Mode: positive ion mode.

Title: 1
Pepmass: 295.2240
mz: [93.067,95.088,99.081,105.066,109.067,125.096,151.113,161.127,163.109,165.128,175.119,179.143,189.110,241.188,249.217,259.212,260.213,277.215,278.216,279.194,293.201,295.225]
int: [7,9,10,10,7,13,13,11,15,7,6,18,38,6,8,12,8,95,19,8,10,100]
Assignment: C18H31O3+; most likely C18H30O3 as [M+H]+. No structure assigned. A better scan would help confirm this. Confidence 0.83. Retention time: 248 s.
Peak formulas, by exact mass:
  99.081 = C6H11O+ loss of C12H20O2
  125.096 = C8H13O+ loss of C10H18O2
  151.113 = C10H15O+ loss of C8H16O2
  165.128 = C11H17O+ loss of C7H14O2
  179.143 = C12H19O+ loss of C6H12O2
  277.215 = C18H29O2+ loss of H2O
  279.194 = C17H27O3+ loss of CH4
  295.225 = C18H31O3+ precursor

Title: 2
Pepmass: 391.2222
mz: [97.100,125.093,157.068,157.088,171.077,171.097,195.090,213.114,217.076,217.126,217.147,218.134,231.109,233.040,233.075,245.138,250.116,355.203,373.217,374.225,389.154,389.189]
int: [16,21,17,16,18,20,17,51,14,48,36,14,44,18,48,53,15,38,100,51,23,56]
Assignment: Neutral losses: 2 H2O to 355.203. Low-mass fragments fit 97.100 C7H13+. Formula: undetermined. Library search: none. Retention time: 234 s.

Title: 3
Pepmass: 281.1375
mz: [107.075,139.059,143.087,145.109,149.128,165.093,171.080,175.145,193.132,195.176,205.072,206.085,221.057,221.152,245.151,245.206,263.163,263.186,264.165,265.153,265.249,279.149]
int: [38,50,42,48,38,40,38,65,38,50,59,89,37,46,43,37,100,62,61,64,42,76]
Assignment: Tentative composition C15H21O5+. The call may need more than this one scan. Some main peaks are unassigned, so the spectrum may be mixed. Retention time: 232 s.

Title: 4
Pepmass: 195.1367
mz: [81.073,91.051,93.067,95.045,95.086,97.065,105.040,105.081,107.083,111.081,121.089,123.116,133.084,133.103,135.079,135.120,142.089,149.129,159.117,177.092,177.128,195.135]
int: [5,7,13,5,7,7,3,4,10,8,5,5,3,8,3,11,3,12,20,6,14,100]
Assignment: Neutral losses: H2O to 177.128, 2 H2O to 159.117. Low-mass fragments fit 95.086 C7H11+. Formula: undetermined. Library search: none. Retention time: 250 s.

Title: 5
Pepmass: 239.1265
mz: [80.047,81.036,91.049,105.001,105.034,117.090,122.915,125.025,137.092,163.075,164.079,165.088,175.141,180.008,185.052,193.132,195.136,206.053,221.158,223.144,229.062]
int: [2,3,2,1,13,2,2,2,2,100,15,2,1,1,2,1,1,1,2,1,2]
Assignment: C13H19O4+; most likely C13H18O4 as [M+H]+. No structure assigned. Class: Benzene and substituted derivatives. A better scan would help confirm this. Confidence 0.93. Retention time: 238 s.
Peak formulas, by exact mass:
  105.034 = C7H5O+ loss of C6H14O3
  163.075 = C10H11O2+ loss of C3H8O2
Chance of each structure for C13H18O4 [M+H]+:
  1-(2-hydroxypropoxy)propan-2-yl benzoate, CC(O)COCC(C)OC(=O)c1ccccc1: 17%
  1-(1-hydroxypropan-2-yloxy)propan-2-yl benzoate, CC(CO)OCC(C)OC(=O)c1ccccc1: 8%
  2-(2-hydroxypropoxy)propyl benzoate, CC(O)COC(C)COC(=O)c1ccccc1: 8%
  3-(3-hydroxypropoxy)propyl benzoate, O=C(OCCCOCCCO)c1ccccc1: 5%
  2-(1-hydroxypropan-2-yloxy)propyl benzoate, CC(CO)OC(C)COC(=O)c1ccccc1: 4%
  something else: 58%

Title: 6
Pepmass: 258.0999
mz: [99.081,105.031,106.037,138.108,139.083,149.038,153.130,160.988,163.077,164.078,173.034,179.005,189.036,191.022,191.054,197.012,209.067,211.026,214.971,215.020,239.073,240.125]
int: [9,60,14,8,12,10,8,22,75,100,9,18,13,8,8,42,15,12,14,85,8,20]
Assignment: Likely calcium adduct ion: CaC10H20NO4+. Confidence 0.52. Retention time: 242 s.

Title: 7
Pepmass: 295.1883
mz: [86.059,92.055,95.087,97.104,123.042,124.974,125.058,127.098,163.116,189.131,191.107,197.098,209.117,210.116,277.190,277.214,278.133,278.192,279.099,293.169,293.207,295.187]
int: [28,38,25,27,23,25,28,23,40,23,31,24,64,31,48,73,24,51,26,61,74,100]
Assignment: Tentative composition C17H27O4+. A better scan would help confirm this. Some main peaks are unassigned, so the spectrum may be mixed. Retention time: 232 s.

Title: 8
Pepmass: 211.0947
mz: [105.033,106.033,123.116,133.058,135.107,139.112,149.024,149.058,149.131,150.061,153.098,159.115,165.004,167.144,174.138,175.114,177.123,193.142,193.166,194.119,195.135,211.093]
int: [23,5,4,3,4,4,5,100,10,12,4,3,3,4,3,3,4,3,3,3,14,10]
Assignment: Likely 2-(2-Hydroxyethoxy)ethyl benzoate, O=C(OCCOCCO)c1ccccc1 (C11H14O4, [M+H]+). Class: Benzene and substituted derivatives. A better scan would help confirm this. Confidence 0.75. Retention time: 249 s.
Peak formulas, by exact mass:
  105.033 = C7H5O+ benzoyl
  123.116 = C9H15+ loss of C2O4
  139.112 = C9H15O+ loss of C2O3
  149.024 = C8H5O3+ loss of C3H10O
  149.058 = C9H9O2+ (piece *CCOC(=O)c1ccccc1)
Chance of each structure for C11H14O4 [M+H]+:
  2-(2-Hydroxyethoxy)ethyl benzoate, O=C(OCCOCCO)c1ccccc1: 75%
  something else: 25%

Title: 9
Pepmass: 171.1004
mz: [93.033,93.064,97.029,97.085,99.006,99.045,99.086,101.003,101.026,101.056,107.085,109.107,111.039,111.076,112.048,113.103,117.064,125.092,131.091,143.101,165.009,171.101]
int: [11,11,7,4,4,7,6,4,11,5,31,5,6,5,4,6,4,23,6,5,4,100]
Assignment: Tentative composition C9H15O3+. Retention time: 244 s.

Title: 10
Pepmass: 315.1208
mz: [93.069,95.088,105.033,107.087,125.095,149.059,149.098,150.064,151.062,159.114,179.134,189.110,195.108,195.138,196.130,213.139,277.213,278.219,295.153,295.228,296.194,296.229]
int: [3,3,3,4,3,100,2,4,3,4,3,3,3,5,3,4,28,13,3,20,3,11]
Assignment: C18H19O5+; most likely C18H18O5 as [M+H]+. No structure assigned. A better scan would help confirm this. Confidence 0.81. Retention time: 249 s.
Peak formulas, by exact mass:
  149.059 = C9H9O2+ loss of C9H10O3
Chance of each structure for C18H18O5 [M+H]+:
  Diethylene glycol dibenzoate, O=C(OCCOCCOC(=O)c1ccccc1)c1ccccc1: 33%
  something else: 67%

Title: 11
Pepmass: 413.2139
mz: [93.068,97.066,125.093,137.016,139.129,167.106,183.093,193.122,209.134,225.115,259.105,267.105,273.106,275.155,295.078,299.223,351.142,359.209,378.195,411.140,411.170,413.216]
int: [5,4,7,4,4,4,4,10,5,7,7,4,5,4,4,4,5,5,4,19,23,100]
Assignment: The ion is C19H34NaO8+. Another ion of the same compound would help confirm this. Retention time: 235 s.

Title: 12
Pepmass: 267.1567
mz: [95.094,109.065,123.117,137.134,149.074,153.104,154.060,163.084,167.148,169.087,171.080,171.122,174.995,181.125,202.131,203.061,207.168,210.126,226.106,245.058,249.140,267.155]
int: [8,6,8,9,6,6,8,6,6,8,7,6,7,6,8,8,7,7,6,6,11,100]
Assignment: Low-mass fragments fit 137.134 C10H17+, 123.117 C9H15+. Formula: undetermined. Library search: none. Retention time: 235 s.

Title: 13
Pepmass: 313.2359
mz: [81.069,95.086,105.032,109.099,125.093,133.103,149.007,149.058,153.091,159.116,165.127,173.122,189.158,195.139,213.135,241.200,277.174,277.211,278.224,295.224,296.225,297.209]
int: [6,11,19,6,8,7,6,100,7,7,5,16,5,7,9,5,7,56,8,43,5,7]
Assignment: Tentative composition C18H33O4+. Retention time: 250 s.

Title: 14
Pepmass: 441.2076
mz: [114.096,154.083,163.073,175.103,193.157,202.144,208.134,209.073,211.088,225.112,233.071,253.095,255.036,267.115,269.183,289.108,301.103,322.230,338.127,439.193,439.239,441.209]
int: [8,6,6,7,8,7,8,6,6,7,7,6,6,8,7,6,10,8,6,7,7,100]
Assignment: The ion is C20H34NaO9+. Another ion of the same compound would help confirm this. Retention time: 245 s.

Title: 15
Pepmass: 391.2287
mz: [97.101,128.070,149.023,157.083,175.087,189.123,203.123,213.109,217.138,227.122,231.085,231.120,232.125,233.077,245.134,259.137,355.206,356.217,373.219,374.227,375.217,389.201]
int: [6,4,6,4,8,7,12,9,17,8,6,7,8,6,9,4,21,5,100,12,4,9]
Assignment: Tentative composition C19H35O8+. Retention time: 236 s.
Peak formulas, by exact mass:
  97.101 = C7H13+
  149.023 = C8H5O3+
  231.085 = C10H15O6+ loss of C9H20O2
  373.219 = C19H33O7+ loss of H2O

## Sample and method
Sample origin: Homo sapiens
Instrument: maXis
Study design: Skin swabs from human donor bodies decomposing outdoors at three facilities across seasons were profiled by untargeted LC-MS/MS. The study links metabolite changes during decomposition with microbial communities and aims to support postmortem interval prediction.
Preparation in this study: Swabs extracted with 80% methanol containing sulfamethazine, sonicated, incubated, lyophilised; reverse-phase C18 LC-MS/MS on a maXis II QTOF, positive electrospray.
Treatment: decomposition of donor body outdoors
Extract: 80% methanol
Method: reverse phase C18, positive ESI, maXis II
Clinical group: deceased
Material: skin swab
Dataset: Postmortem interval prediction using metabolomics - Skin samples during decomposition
